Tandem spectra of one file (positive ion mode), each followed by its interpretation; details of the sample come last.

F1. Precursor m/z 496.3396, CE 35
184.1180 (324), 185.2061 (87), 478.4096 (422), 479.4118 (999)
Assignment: Ion formula probably C24H51NO7P+. A better scan would help confirm this. Some main peaks are unassigned, so the spectrum may be mixed. It comes off at 42.1 min.

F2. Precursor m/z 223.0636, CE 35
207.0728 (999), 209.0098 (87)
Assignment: Likely siloxane background ion. A better scan would help confirm this. Estimated probability 0.93. It comes off at 37.5 min.

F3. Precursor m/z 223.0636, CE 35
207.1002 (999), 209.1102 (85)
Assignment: Likely siloxane background ion. A better scan would help confirm this. Estimated probability 0.93. It comes off at 37.5 min.

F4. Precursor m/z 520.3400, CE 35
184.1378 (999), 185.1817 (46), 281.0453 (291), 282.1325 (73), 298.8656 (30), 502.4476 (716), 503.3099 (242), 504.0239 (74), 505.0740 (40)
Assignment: Ion formula probably C26H51NO7P+. A better scan would help confirm this. Estimated probability 0.70. It comes off at 39.6 min.

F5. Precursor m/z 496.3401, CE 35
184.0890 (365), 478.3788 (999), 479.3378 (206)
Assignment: Ion formula probably C24H51NO7P+. A better scan would help confirm this. Some main peaks are unassigned, so the spectrum may be mixed. It comes off at 42.2 min.

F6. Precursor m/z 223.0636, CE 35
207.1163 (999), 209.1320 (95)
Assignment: Likely siloxane background ion. A better scan would help confirm this. Estimated probability 0.93. It comes off at 37.4 min.

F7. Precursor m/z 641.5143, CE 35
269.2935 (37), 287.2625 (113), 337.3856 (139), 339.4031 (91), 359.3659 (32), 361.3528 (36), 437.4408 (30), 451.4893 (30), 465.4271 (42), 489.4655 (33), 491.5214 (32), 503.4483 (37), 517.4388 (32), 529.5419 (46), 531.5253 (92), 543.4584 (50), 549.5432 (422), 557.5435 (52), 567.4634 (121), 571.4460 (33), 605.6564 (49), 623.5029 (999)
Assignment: Ion formula probably C41H69O5+. Estimated probability 0.58. It comes off at 46.3 min.

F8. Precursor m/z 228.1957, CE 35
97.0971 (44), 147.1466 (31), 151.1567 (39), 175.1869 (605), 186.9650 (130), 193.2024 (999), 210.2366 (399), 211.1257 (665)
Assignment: Ion formula probably C13H26NO2+. A better scan would help confirm this. Some main peaks are unassigned, so the spectrum may be mixed. It comes off at 35.7 min.

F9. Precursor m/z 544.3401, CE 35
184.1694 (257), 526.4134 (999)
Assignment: Ion formula probably C28H51NO7P+. A better scan would help confirm this. Some main peaks are unassigned, so the spectrum may be mixed. It comes off at 40.3 min.

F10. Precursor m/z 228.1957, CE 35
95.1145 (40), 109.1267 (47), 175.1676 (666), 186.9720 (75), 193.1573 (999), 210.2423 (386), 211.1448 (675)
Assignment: Ion formula C13H26NO2+; adduct and structure open. A better scan would help confirm this. Estimated probability 0.97. It comes off at 35.6 min.

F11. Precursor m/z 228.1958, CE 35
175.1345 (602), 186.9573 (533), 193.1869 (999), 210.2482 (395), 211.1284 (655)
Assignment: Ion formula probably C13H26NO2+. A better scan would help confirm this. Some main peaks are unassigned, so the spectrum may be mixed. It comes off at 35.8 min.

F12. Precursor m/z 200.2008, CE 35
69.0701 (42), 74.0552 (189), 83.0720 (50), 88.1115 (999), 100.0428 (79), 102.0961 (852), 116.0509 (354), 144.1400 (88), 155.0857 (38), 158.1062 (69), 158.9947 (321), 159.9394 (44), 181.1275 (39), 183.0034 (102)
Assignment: Ion formula probably C12H26NO+. Some main peaks are unassigned, so the spectrum may be mixed. It comes off at 44.2 min.

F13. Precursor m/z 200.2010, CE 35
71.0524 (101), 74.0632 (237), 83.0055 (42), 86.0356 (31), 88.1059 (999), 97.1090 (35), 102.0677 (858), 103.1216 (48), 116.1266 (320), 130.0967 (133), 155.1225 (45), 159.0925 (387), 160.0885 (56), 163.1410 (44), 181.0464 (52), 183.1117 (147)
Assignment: Ion formula probably C12H26NO+. Some main peaks are unassigned, so the spectrum may be mixed. It comes off at 44.3 min.

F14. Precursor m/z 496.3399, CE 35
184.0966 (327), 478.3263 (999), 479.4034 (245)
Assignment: Ion formula probably C24H51NO7P+. A better scan would help confirm this. Estimated probability 0.70. It comes off at 42.2 min.

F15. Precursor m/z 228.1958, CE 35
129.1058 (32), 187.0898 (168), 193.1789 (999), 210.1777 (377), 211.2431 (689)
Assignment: Ion formula probably C13H26NO2+. Some main peaks are unassigned, so the spectrum may be mixed. It comes off at 35.7 min.

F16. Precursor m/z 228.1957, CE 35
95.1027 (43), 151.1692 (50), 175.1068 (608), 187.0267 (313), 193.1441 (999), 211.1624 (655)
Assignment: Ion formula probably C13H26NO2+. A better scan would help confirm this. Some main peaks are unassigned, so the spectrum may be mixed. It comes off at 35.8 min.

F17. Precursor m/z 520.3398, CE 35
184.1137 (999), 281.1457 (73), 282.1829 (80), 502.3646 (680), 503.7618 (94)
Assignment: Ion formula probably C26H51NO7P+. A better scan would help confirm this. Estimated probability 0.70. It comes off at 39.7 min.

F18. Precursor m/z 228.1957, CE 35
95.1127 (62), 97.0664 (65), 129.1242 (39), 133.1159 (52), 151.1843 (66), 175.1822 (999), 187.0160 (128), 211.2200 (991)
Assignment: Ion formula probably C13H26NO2+. Some main peaks are unassigned, so the spectrum may be mixed. It comes off at 35.6 min.

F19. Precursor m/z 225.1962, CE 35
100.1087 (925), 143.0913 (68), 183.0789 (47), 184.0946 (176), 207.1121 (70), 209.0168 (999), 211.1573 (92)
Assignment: Ion formula probably C13H25N2O+. Some main peaks are unassigned, so the spectrum may be mixed. It comes off at 38.2 min.

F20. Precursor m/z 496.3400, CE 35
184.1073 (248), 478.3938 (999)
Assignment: Ion formula probably C24H51NO7P+. A better scan would help confirm this. Some main peaks are unassigned, so the spectrum may be mixed. It comes off at 42.3 min.

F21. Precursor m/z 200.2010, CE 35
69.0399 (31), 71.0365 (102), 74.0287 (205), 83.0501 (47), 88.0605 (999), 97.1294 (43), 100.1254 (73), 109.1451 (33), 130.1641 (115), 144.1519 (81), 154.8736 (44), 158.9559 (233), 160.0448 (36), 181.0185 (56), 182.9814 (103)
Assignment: Ion formula probably C12H26NO+. Some main peaks are unassigned, so the spectrum may be mixed. It comes off at 44.3 min.

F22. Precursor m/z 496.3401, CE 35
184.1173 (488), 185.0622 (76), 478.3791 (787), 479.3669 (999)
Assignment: Ion formula probably C24H51NO7P+. A better scan would help confirm this. Some main peaks are unassigned, so the spectrum may be mixed. It comes off at 42.2 min.

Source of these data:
Listed for the study as a whole: Physcomitrium patens, blank sample
Instrument: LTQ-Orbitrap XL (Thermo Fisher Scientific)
This injection: treatment: 18O treatment; tissue: gametophore; strain: Gransden; organism: Physcomitrium patens
Dataset: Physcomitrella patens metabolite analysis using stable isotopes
